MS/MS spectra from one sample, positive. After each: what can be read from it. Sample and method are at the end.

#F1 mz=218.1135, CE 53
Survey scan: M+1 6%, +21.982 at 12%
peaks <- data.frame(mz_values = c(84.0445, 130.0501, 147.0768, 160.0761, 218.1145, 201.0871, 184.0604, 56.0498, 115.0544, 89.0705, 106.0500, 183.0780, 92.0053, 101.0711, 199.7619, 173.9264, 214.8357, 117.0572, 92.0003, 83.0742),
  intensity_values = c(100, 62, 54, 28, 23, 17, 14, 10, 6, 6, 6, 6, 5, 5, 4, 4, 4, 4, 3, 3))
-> [M+H]+ of C8H15N3O4; a weak lead is Alanyl-l-glutamine, CC(N)C(=O)NC(CCC(N)=O)C(=O)O or something close to it. Likely class: Carboxylic acids and derivatives. RT 13.0 min.
Possible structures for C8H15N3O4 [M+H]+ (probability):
0.64 Alanyl-l-glutamine, CC(N)C(=O)NC(CCC(N)=O)C(=O)O
0.36 other
Fragment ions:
56.0498: C3H6N+
84.0445: C4H6NO+
89.0705: C3H9N2O+
101.0711: C4H9N2O+
106.0500: C3H8NO3+
130.0501: C5H8NO3+
147.0768: C5H11N2O3+
201.0871: C8H13N2O4+
218.1145: C8H16N3O4+ (precursor)

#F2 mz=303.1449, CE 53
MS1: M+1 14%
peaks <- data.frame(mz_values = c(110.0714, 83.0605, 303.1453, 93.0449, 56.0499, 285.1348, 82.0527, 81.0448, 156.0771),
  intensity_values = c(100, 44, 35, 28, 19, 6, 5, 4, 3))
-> Likely formula C15H18N4O3 ([M+H]+, ion C15H19N4O3+). Likely class: Carboxylic acids and derivatives. RT 13.0 min.
Possible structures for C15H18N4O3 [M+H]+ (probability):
0.24 Histidinyl-Phenylalanine, NC(Cc1cnc[nH]1)C(=O)NC(Cc1ccccc1)C(=O)O
0.76 other
Fragment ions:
56.0499: C3H6N+
81.0448: C4H5N2+
83.0605: C4H7N2+
93.0449: C5H5N2+
110.0714: C5H8N3+
285.1348: C15H17N4O2+
303.1453: C15H19N4O3+ (precursor)

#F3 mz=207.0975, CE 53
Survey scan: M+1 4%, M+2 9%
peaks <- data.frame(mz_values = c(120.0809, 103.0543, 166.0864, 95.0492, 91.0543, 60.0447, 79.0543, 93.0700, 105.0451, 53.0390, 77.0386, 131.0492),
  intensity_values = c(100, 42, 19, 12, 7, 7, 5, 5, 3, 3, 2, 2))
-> Best ion formula, uncertain: C7H15N2O5+. Some main peaks are unassigned, so the spectrum may be mixed. RT 13.0 min.

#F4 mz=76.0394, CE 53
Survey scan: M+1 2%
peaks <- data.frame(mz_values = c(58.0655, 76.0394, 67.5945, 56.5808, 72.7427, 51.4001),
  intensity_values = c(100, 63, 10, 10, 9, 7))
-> Composition C2H6NO2+; not identified further. This scan alone may not settle the call. Some main peaks are unassigned, so the spectrum may be mixed. RT 13.0 min.

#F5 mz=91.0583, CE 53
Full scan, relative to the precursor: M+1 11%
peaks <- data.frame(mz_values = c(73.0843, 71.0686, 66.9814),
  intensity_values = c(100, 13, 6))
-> Composition C3H8NO2+; not identified further. What was isolated is the M+1 isotope of that ion. RT 13.0 min.

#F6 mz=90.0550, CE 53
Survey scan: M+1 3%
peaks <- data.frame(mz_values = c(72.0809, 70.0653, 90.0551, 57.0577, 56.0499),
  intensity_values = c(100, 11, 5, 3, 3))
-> Composition C3H8NO2+; not identified further. Some main peaks are unassigned, so the spectrum may be mixed. RT 13.1 min.

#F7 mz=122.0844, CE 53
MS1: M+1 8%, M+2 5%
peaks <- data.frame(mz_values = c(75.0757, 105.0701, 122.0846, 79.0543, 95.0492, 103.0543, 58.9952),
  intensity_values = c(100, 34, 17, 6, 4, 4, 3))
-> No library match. No confident formula. By mass alone: 79.0543 C6H7+. RT 13.2 min.

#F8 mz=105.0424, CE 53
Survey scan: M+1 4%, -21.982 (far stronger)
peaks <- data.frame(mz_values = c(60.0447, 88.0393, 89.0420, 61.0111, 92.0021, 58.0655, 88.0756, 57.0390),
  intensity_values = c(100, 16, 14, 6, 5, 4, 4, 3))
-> Best ion formula, uncertain: C4H6N2Na+. This ion alone may not settle the call. Some main peaks are unassigned, so the spectrum may be mixed. RT 13.1 min.

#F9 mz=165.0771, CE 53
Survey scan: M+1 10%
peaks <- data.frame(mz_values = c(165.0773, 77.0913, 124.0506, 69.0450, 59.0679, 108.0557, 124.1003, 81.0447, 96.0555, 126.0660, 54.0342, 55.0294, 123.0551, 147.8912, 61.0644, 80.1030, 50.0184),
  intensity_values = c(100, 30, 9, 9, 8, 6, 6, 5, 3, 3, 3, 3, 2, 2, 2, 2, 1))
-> Likely formula C7H8N4O ([M+H]+, ion C7H9N4O+). RT 13.1 min.

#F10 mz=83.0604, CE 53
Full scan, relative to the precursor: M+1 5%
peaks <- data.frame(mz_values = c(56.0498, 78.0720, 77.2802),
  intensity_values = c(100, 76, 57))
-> Composition C4H7N2+; not identified further. This scan alone may not settle the call. Some main peaks are unassigned, so the spectrum may be mixed. RT 13.0 min.

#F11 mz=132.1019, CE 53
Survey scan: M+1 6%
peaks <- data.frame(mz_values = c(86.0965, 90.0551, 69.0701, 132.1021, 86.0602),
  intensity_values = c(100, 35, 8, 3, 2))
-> [M+H]+ of C6H13NO2; a weak lead is Leucine, CC(C)CC(N)C(=O)O or something close to it. Likely class: Carboxylic acids and derivatives. RT 13.1 min.
Possible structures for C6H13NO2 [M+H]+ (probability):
0.55 Leucine, CC(C)CC(N)C(=O)O
0.06 Isoleucine, CCC(C)C(N)C(=O)O
0.39 other
Fragment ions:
69.0701: C5H9+
86.0965: C5H12N+
90.0551: C3H8NO2+
132.1021: C6H14NO2+ (precursor)

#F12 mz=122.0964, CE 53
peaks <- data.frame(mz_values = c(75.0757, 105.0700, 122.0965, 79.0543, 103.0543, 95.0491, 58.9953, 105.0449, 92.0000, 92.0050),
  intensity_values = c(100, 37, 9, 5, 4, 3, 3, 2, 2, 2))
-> Composition C8H12N+; not identified further. This scan alone may not settle the call. Some main peaks are unassigned, so the spectrum may be mixed. The spectrum may be mixed. RT 13.2 min.

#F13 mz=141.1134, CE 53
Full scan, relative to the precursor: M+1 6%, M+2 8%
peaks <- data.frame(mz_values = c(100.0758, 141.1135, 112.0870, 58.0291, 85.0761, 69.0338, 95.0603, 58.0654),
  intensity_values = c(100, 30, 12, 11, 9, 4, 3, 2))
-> Composition C6H13N4+; not identified further. RT 13.1 min.

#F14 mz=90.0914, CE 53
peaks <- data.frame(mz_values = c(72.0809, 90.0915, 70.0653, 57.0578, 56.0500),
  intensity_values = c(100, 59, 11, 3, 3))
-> Likely Dimethylethanolamine, CN(C)CCO (C4H11NO, [M+H]+). Likely class: Organonitrogen compounds. The spectrum may be mixed. RT 13.0 min.
Possible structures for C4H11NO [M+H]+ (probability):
0.77 Dimethylethanolamine, CN(C)CCO
0.23 other
Fragment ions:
72.0809: C4H10N+
90.0915: C4H12NO+ (precursor)

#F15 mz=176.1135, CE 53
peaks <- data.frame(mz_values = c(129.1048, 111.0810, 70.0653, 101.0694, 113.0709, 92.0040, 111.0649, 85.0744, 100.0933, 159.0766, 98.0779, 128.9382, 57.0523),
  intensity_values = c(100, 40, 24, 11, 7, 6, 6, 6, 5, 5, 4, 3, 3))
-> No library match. No confident formula. RT 13.0 min.

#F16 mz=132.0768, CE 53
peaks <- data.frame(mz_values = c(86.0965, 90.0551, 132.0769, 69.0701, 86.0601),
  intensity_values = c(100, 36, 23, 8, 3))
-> Composition C4H10N3O2+; not identified further. Some main peaks are unassigned, so the spectrum may be mixed. The spectrum may be mixed. RT 13.0 min.

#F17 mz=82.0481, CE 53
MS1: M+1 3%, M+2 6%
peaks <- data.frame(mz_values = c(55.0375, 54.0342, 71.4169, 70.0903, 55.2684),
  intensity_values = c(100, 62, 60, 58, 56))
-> Composition C4H5N2+; not identified further. What was isolated is the M+1 isotope of that ion. RT 13.1 min.

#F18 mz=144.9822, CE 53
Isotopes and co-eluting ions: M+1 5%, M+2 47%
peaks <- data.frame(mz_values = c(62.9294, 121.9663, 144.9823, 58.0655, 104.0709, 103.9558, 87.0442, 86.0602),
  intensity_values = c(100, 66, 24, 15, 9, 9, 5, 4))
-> Reads as inorganic or metal-containing ion. This scan alone may not settle the call. RT 13.2 min.

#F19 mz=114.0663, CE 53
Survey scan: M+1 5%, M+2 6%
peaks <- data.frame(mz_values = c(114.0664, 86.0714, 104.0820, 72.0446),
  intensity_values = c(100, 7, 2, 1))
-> Likely Creatinine, CN1CC(=O)NC1=N (C4H7N3O, [M+H]+). RT 13.1 min.
Possible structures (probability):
0.71 Creatinine, CN1CC(=O)NC1=N as [M+H]+
0.05 Creatine, CN(CC(=O)O)C(=N)N as [M+H-H2O]+
0.24 other
Fragment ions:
72.0446: C3H6NO+
86.0714: C3H8N3+
114.0664: C4H8N3O+ (precursor)

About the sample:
Species: Mus musculus
MS platform: Thermo Q Exactive Orbitrap
Time: 4 h after injection
Material: duodenum intestinal content
Treatment: vehicle (saline)
Run details: chromatography: HILIC; Merck SeQuant ZIC-HILIC (150 x 2.1 mm, 5 µm); treatment group: Vehicle; sample source: Intestinal content
Project: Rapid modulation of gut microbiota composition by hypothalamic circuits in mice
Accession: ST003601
